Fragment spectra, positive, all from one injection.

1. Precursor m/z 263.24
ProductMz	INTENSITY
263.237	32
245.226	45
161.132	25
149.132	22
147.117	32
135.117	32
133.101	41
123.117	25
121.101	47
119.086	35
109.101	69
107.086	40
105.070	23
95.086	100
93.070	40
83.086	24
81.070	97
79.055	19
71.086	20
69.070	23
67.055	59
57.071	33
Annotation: Small ions: 57.071 C4H9+. tR 5.2 min.

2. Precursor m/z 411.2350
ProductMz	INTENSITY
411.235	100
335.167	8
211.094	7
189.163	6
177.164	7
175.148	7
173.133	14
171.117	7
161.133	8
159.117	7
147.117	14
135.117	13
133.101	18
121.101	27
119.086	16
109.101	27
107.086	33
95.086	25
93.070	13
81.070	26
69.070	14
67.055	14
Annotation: Small ions: 173.133 C13H17+, 171.117 C13H15+, 161.133 C12H17+, 119.086 C9H11+, 109.101 C8H13+, 107.086 C8H11+, 95.086 C7H11+, 93.070 C7H9+, 81.070 C6H9+, 69.070 C5H9+, 67.055 C5H7+. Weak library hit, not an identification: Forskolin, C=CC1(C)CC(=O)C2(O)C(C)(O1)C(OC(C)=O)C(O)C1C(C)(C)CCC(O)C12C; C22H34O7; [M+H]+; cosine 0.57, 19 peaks. tR 5.2 min.

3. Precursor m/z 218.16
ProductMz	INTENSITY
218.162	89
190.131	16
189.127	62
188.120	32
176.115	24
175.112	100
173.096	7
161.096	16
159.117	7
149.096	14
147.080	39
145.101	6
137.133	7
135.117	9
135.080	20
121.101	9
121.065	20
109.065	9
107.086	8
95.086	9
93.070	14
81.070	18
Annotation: Unknown. tR 5.4 min.

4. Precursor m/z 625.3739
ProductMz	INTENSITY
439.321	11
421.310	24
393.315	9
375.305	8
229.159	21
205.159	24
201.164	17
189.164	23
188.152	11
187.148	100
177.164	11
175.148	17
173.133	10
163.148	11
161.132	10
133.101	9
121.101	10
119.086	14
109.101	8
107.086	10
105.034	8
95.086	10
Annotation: Small ions: 173.133 C13H17+, 163.148 C12H19+, 161.132 C12H17+, 119.086 C9H11+, 109.101 C8H13+, 107.086 C8H11+, 95.086 C7H11+. tR 5.8 min.

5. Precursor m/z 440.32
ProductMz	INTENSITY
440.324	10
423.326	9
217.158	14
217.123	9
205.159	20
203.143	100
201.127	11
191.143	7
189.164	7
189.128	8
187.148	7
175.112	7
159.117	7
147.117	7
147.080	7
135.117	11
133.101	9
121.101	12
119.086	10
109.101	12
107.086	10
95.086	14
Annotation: Small ions: 119.086 C9H11+, 109.101 C8H13+, 107.086 C8H11+, 95.086 C7H11+. tR 5.9 min.

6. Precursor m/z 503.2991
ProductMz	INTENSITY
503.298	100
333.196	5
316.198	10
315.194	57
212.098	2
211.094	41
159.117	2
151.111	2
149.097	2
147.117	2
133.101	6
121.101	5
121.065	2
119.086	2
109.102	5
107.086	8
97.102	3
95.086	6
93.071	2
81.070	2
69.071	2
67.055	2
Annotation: Small ions: 109.102 C8H13+, 107.086 C8H11+, 97.102 C7H13+, 95.086 C7H11+. tR 5.9 min.

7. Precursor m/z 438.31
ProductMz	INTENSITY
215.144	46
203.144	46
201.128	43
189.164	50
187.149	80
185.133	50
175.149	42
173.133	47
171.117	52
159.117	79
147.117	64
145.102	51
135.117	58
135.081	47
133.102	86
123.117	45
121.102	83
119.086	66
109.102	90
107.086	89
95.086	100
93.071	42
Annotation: Ion formula probably C29H41O3+. What was isolated is the M+1 isotope of that ion. tR 6.0 min.

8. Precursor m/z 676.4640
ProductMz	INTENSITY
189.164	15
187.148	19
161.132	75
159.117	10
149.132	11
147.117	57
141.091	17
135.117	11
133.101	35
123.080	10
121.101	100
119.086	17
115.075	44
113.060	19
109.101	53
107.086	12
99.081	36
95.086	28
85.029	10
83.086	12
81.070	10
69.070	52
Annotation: Small ions: 161.132 C12H17+, 149.132 C11H17+, 119.086 C9H11+, 109.101 C8H13+, 107.086 C8H11+, 99.081 C6H11O+, 95.086 C7H11+, 85.029 C4H5O2+, 83.086 C6H11+, 81.070 C6H9+, 69.070 C5H9+. tR 6.0 min.

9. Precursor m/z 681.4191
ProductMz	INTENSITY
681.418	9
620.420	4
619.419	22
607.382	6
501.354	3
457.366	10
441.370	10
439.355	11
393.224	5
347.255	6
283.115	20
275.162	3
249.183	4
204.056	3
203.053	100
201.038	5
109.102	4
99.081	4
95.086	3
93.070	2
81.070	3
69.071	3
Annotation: No confident match or formula. tR 6.1 min.

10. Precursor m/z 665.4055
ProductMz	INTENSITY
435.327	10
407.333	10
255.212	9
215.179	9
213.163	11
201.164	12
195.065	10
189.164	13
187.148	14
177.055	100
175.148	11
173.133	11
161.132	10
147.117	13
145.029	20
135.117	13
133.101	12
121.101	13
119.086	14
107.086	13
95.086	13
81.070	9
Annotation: Small ions: 173.133 C13H17+, 161.132 C12H17+, 119.086 C9H11+, 107.086 C8H11+, 95.086 C7H11+, 81.070 C6H9+. tR 6.1 min.

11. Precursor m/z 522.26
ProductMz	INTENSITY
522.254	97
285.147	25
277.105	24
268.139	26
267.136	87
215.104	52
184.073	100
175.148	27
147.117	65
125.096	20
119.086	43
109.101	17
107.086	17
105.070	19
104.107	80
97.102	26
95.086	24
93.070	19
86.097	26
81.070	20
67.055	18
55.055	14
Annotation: Small ions: 119.086 C9H11+, 109.101 C8H13+, 107.086 C8H11+, 105.070 C8H9+, 104.107 C5H14NO+, 97.102 C7H13+, 95.086 C7H11+, 93.070 C7H9+, 86.097 C5H12N+, 81.070 C6H9+, 67.055 C5H7+, 55.055 C4H7+. Often a marker: 104.107 (choline); isomers are possible. tR 6.3 min.

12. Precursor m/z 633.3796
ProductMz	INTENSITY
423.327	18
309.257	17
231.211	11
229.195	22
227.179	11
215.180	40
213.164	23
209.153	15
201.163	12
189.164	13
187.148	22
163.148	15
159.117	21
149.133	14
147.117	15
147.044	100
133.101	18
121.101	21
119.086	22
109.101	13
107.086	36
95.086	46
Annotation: Small ions: 163.148 C12H19+, 149.133 C11H17+, 119.086 C9H11+, 109.101 C8H13+, 107.086 C8H11+, 95.086 C7H11+. tR 6.4 min.

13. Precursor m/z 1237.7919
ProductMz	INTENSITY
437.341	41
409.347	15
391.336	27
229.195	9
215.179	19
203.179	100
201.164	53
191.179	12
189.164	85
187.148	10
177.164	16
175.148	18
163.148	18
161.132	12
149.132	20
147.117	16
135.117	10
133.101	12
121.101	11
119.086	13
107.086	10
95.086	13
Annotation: Small ions: 163.148 C12H19+, 161.132 C12H17+, 149.132 C11H17+, 119.086 C9H11+, 107.086 C8H11+, 95.086 C7H11+. tR 6.5 min.

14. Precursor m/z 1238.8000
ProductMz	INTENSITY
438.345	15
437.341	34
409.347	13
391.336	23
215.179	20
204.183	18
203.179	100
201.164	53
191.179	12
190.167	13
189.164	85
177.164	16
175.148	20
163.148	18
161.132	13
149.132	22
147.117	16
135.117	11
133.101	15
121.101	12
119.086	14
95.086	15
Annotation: Ion formula probably C78H109O12+. What was isolated is the M+1 isotope of that ion. tR 6.5 min.

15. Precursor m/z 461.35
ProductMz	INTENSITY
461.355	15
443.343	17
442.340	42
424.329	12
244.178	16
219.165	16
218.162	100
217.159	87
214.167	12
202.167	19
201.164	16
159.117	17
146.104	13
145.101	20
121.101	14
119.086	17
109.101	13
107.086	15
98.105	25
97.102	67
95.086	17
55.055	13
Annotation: Small ions: 119.086 C9H11+, 109.101 C8H13+, 107.086 C8H11+, 97.102 C7H13+, 95.086 C7H11+, 55.055 C4H7+. tR 6.6 min.

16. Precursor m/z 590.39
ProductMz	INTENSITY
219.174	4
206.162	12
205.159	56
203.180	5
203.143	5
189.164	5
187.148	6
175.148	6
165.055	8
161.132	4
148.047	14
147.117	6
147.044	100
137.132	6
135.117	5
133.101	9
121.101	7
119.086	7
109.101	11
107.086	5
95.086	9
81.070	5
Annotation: Small ions: 137.132 C10H17+, 119.086 C9H11+, 109.101 C8H13+, 107.086 C8H11+, 95.086 C7H11+, 81.070 C6H9+. tR 6.7 min.

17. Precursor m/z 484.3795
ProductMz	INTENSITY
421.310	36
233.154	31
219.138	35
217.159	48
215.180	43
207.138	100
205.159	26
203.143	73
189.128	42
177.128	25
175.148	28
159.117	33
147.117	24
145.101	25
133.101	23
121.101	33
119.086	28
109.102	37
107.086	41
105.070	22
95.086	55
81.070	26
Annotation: Small ions: 119.086 C9H11+, 109.102 C8H13+, 107.086 C8H11+, 105.070 C8H9+, 95.086 C7H11+, 81.070 C6H9+. tR 6.8 min.

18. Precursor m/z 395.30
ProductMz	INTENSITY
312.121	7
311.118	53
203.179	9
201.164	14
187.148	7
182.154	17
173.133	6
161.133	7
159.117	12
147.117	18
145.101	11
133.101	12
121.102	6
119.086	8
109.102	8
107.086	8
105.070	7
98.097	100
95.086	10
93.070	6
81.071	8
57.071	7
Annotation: Small ions: 173.133 C13H17+, 161.133 C12H17+, 119.086 C9H11+, 109.102 C8H13+, 107.086 C8H11+, 105.070 C8H9+, 98.097 C6H12N+, 95.086 C7H11+, 93.070 C7H9+, 81.071 C6H9+, 57.071 C4H9+. tR 6.8 min.

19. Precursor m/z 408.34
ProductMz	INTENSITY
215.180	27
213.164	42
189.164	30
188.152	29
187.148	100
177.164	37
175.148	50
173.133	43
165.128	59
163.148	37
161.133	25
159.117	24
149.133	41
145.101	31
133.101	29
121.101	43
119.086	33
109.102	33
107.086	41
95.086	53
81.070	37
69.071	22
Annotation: Small ions: 173.133 C13H17+, 163.148 C12H19+, 161.133 C12H17+, 149.133 C11H17+, 119.086 C9H11+, 109.102 C8H13+, 107.086 C8H11+, 95.086 C7H11+, 81.070 C6H9+, 69.071 C5H9+. tR 6.9 min.

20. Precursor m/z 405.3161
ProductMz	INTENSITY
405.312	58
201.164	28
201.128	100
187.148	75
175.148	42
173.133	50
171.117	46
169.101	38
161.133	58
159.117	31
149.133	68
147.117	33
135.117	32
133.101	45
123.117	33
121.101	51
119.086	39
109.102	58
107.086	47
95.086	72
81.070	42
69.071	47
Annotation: Small ions: 173.133 C13H17+, 171.117 C13H15+, 169.101 C13H13+, 161.133 C12H17+, 149.133 C11H17+, 119.086 C9H11+, 109.102 C8H13+, 107.086 C8H11+, 95.086 C7H11+, 81.070 C6H9+, 69.071 C5H9+. tR 7.2 min.

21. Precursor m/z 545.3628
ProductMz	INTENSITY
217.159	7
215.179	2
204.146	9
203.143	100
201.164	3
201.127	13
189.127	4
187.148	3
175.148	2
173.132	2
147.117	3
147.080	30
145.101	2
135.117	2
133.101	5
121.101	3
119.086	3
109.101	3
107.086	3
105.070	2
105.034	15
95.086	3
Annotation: No confident match or formula. tR 7.3 min.

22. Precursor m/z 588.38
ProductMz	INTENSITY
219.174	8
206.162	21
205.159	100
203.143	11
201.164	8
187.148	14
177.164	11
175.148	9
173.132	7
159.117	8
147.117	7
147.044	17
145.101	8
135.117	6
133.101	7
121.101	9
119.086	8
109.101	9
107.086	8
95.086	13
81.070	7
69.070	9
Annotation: Small ions: 173.132 C13H17+, 119.086 C9H11+, 109.101 C8H13+, 107.086 C8H11+, 95.086 C7H11+, 81.070 C6H9+, 69.070 C5H9+. tR 7.3 min.

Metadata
Source: Euphorbiaceae
Instrument: Q-Exactive Plus
Preparation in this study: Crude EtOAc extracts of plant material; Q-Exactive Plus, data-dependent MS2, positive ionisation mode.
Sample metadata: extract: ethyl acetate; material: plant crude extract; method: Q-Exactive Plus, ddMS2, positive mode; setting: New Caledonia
Title: New Caledonian Euphorbiaceae part1
